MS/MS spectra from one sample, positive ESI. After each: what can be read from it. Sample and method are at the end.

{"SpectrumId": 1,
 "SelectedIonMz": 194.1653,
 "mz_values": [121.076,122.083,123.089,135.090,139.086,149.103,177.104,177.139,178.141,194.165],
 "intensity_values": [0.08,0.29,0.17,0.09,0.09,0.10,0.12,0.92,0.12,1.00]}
Neutral losses: NH3 to 177.139. Peaks explained: 177.139 C11H17N2+, 135.090 C8H11N2+. Ion C11H20N3+, likely [M+H]+ of C11H19N3; structure open. (p = 0.89). RT = 75 s

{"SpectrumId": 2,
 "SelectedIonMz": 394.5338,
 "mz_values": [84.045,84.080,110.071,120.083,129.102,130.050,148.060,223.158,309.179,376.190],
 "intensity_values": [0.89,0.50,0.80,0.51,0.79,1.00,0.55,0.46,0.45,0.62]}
By mass alone: 84.080 C5H10N+, 84.045 C4H6NO+. Often a marker: 84.080 (lysine or pipecolate immonium), 84.045 (glutamate or glutamine fragment); isomers are possible. RT = 73 s

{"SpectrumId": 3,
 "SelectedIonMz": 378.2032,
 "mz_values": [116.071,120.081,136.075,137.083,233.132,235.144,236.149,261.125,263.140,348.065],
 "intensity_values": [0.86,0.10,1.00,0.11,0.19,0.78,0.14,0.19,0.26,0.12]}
[M+H]+ of C19H27N3O5; a weak lead is Tyr-Val-Pro, CC(C)C(NC(=O)C(N)Cc1ccc(O)cc1)C(=O)N1CCCC1C(=O)O or something close to it. Likely class: Carboxylic acids and derivatives. (p = 0.68). RT = 73 s.
Structure candidates for C19H27N3O5 [M+H]+, most likely first: 0.68 Tyr-Val-Pro, CC(C)C(NC(=O)C(N)Cc1ccc(O)cc1)C(=O)N1CCCC1C(=O)O | 0.12 Val-Tyr-Pro, CC(C)C(N)C(=O)NC(Cc1ccc(O)cc1)C(=O)N1CCCC1C(=O)O | 0.20 none of these

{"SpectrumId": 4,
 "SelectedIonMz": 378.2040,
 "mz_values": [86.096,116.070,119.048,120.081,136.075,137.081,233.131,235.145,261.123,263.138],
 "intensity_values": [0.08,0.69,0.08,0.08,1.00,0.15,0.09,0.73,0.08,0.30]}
[M+H]+ of C19H27N3O5; a weak lead is Tyr-Val-Pro, CC(C)C(NC(=O)C(N)Cc1ccc(O)cc1)C(=O)N1CCCC1C(=O)O or something close to it. (p = 0.69). RT = 74 s.
Structure candidates for C19H27N3O5 [M+H]+, most likely first: 0.69 Tyr-Val-Pro, CC(C)C(NC(=O)C(N)Cc1ccc(O)cc1)C(=O)N1CCCC1C(=O)O | 0.12 Val-Tyr-Pro, CC(C)C(N)C(=O)NC(Cc1ccc(O)cc1)C(=O)N1CCCC1C(=O)O | 0.19 none of these

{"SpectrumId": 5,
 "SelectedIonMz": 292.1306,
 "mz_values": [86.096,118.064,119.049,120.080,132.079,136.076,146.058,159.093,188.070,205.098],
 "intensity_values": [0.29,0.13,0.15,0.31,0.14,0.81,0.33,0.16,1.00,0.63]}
Peaks explained: 205.098 C11H13N2O2+, 188.070 C11H10NO2+, 146.058 C9H8NO+, 136.076 C8H10NO+. Likely NC(CO)C(=O)NC(Cc1c[nH]c2ccccc12)C(=O)O or a close isomer (C14H17N3O4, [M+H]+). (p = 0.72). RT = 73 s.
Structure candidates for C14H17N3O4 [M+H]+, most likely first: 0.72 NC(CO)C(=O)NC(Cc1c[nH]c2ccccc12)C(=O)O | 0.04 NC(COC(=O)C(N)Cc1c[nH]c2ccccc12)C(=O)O | 0.24 none of these

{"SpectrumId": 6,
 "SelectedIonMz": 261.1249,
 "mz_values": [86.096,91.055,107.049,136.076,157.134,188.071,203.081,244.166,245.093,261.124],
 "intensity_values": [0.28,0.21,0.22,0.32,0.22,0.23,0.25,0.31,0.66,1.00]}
Likely cyclo(tyrosyl-prolyl), O=C1NC(Cc2ccc(O)cc2)C(=O)N2CCCC12 or a close isomer (C14H16N2O3, [M+H]+). (p = 0.73). RT = 73 s.
Structure candidates for C14H16N2O3 [M+H]+, most likely first: 0.36 cyclo(tyrosyl-prolyl), O=C1NC(Cc2ccc(O)cc2)C(=O)N2CCCC12 | 0.64 none of these

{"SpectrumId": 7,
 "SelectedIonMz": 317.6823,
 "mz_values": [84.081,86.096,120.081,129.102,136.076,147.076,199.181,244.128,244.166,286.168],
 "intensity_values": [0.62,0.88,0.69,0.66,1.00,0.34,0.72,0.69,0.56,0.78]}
By mass alone: 86.096 C5H12N+, 84.081 C5H10N+. Often a marker: 86.096 (leucine or isoleucine immonium), 84.081 (lysine or pipecolate immonium); isomers are possible. RT = 74 s

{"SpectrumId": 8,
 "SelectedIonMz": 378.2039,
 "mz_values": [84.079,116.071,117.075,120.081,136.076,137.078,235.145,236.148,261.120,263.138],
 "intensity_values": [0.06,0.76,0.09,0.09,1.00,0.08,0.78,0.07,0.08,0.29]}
[M+H]+ of C19H27N3O5; a weak lead is Tyr-Val-Pro, CC(C)C(NC(=O)C(N)Cc1ccc(O)cc1)C(=O)N1CCCC1C(=O)O or something close to it. (p = 0.69). RT = 75 s.
Structure candidates for C19H27N3O5 [M+H]+, most likely first: 0.69 Tyr-Val-Pro, CC(C)C(NC(=O)C(N)Cc1ccc(O)cc1)C(=O)N1CCCC1C(=O)O | 0.12 Val-Tyr-Pro, CC(C)C(N)C(=O)NC(Cc1ccc(O)cc1)C(=O)N1CCCC1C(=O)O | 0.19 none of these

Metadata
Source given for the study: Escherichia coli
MS platform: maXis 4G
Extract: solid-phase extraction, methanol eluate
Material: culture supernatant
Medium: tryptic soy broth
Project: AMG Bloom Attack
